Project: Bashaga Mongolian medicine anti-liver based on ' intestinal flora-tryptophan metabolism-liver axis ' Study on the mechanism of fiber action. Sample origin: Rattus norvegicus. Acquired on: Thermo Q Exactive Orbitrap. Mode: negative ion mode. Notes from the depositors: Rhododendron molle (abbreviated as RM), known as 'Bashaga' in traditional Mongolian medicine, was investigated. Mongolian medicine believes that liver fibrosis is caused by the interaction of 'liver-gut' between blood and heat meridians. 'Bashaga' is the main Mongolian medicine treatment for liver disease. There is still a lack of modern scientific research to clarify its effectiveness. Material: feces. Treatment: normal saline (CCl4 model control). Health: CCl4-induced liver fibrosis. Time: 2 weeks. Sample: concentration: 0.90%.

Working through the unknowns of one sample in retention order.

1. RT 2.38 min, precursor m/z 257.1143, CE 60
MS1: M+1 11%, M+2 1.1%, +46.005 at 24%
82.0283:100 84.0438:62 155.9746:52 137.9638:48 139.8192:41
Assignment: Tentative composition C11H17N2O5-.

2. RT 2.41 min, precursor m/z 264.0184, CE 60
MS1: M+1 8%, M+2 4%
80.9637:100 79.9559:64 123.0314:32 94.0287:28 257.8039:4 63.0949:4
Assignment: Reads as inorganic or metal-containing ion.

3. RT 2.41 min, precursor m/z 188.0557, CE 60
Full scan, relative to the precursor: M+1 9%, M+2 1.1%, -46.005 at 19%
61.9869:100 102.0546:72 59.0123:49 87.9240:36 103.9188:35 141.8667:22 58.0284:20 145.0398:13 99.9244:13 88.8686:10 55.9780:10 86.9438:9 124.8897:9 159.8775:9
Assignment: Tentative composition C7H10NO5-.
